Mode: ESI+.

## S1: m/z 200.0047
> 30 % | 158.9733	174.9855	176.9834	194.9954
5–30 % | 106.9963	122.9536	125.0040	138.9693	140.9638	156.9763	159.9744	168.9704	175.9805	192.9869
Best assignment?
Reads as inorganic or metal-containing ion. Estimated probability 0.80. Observed at 3 s.

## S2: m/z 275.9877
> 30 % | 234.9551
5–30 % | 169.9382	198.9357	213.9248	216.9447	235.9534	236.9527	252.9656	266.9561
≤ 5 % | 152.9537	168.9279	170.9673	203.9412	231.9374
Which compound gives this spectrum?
Reads as inorganic or metal-containing ion. Estimated probability 0.80. Observed at 6 s.

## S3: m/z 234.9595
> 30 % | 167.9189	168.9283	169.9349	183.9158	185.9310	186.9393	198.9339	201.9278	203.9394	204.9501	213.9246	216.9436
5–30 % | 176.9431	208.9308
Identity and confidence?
Reads as inorganic or metal-containing ion. Estimated probability 0.80. Observed at 7 s.

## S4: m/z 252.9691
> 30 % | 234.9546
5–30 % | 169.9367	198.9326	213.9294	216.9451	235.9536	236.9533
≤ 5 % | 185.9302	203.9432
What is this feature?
Reads as inorganic or metal-containing ion. Estimated probability 0.80. Observed at 9 s.

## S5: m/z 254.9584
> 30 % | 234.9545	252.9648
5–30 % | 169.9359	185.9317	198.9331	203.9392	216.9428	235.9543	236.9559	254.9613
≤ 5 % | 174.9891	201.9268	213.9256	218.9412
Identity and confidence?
Reads as inorganic or metal-containing ion. Estimated probability 0.80. Observed at 12 s.

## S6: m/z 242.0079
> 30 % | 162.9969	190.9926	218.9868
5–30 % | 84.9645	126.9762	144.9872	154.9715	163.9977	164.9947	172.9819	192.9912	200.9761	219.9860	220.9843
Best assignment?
Reads as inorganic or metal-containing ion. Estimated probability 0.80. Observed at 20 s.

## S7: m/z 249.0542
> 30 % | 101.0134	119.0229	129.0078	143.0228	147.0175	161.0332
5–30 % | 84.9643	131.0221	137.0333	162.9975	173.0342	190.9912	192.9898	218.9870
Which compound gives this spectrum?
Ranked ion formulas (unconfirmed): C8H13N2O5S+ (score 0.11, explains 81%). Observed at 21 s.

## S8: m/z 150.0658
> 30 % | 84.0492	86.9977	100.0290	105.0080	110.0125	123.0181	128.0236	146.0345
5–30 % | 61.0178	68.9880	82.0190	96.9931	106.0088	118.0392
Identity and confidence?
Mass differences fit CH4O to 118.0392, C2H7N to 105.0080. Observed at 22 s.

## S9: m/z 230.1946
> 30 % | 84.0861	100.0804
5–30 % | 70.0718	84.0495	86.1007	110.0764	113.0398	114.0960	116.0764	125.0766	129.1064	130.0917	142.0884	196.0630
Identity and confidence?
Unknown. Observed at 40 s.

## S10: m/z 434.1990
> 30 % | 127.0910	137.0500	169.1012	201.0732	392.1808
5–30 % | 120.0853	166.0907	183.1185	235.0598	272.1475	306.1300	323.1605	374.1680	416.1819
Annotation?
Mass differences fit C6H10O5 to 272.1475. Observed at 58 s.

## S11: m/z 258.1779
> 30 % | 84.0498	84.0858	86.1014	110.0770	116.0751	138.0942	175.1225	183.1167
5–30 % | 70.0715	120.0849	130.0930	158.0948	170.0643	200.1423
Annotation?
No confident match or formula. Observed at 163 s.

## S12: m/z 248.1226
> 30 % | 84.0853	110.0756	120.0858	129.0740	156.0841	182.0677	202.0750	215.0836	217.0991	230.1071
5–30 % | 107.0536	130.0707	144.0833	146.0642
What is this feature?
Reads as metal adduct ion. Estimated probability 0.51. Observed at 165 s.

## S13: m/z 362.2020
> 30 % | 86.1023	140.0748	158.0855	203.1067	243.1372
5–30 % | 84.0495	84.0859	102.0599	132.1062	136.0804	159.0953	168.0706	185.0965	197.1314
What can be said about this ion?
Unassigned. Observed at 166 s.

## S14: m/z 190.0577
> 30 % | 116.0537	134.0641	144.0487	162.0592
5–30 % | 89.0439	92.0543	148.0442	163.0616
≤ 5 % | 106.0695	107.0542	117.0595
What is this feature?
Likely aluminium adduct ion: AlC10H11O2+. Estimated probability 0.58. Observed at 171 s.

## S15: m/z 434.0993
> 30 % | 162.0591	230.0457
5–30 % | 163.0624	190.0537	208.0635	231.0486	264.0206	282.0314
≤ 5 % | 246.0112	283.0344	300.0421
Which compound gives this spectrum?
Not annotated. Observed at 173 s.

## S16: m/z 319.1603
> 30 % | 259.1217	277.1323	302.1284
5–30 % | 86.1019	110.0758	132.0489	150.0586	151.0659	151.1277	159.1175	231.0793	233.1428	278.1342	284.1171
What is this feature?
Reads as metal adduct ion. Estimated probability 0.55. Observed at 179 s.

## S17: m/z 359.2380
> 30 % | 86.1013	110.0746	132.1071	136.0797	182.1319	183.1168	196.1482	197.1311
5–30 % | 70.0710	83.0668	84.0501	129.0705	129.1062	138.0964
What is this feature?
Unassigned. Observed at 182 s.

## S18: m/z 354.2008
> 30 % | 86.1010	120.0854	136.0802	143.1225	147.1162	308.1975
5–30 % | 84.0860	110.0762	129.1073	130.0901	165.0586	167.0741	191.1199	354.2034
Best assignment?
Tentative composition C15H29N3NaO5+. Another ion of the same compound would help confirm this. Observed at 187 s.

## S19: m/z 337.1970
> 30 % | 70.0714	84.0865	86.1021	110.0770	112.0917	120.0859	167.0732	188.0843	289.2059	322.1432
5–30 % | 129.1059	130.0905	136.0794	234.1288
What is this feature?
No confident match or formula. Observed at 187 s.

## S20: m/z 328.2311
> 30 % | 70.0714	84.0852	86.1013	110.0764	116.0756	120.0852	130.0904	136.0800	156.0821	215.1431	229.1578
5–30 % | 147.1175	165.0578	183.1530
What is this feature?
Tentative composition C14H34NO7+. This spectrum alone may not be enough to confirm it. Some main peaks are unassigned, so the spectrum may be mixed. Observed at 188 s.

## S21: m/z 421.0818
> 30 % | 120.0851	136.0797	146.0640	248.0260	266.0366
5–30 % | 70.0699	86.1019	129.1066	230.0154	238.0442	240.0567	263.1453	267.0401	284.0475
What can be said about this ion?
Not annotated. Observed at 194 s.

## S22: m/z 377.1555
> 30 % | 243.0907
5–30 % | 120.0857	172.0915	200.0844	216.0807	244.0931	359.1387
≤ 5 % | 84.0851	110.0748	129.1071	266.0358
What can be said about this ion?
Ranked ion formulas (unconfirmed): C19H25N2O4S+ (score 0.32, explains 77%). Observed at 194 s.

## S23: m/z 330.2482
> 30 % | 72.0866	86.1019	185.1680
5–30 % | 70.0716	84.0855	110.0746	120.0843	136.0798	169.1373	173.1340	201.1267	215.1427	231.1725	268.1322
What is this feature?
Unknown. Observed at 196 s.

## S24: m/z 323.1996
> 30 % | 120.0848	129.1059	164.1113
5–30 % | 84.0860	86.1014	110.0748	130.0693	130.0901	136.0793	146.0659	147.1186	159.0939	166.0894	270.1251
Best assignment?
Tentative composition C17H27N2O4+. This spectrum alone may not be enough to confirm it. Some main peaks are unassigned, so the spectrum may be mixed. Observed at 198 s.

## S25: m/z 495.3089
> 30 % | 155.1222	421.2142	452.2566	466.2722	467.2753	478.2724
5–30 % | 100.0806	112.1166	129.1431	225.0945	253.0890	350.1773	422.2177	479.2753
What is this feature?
Ranked ion formulas (unconfirmed): C26H43N2O7+ (score 0.15, explains 70%). Observed at 199 s.

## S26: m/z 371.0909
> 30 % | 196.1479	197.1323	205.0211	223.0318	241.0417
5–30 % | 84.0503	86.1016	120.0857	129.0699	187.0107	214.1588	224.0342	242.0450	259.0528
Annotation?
Ranked ion formulas (unconfirmed): C16H20O8P+ (score 0.20, explains 68%). Observed at 204 s.

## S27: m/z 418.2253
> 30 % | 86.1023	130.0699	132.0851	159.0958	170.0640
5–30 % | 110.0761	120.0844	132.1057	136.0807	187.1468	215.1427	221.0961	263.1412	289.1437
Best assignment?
Mass differences fit C8H13NO5 to 215.1427. Observed at 215 s.

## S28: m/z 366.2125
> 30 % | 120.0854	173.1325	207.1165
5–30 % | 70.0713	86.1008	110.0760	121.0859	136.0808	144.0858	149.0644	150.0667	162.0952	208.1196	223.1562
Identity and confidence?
Ranked ion formulas (unconfirmed): C20H32NO3S+ (score 0.21, explains 58%). Observed at 219 s.

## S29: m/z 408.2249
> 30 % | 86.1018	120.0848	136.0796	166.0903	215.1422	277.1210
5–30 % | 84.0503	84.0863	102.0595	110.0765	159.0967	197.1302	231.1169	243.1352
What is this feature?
Unknown. Observed at 219 s.

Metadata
Source: Mus musculus
Acquired on: impact
Sample metadata: treatment: uninfected control; extract: 50% methanol; latitude and longitude as deposited: 32.84 N, 117.26 W; time: day 28 post-infection; method: LC-MS C18 positive ESI, maXis Impact; material: feces; health: healthy; infection phase: post
Keywords: Chagas, fecal, Trypanosoma cruzi
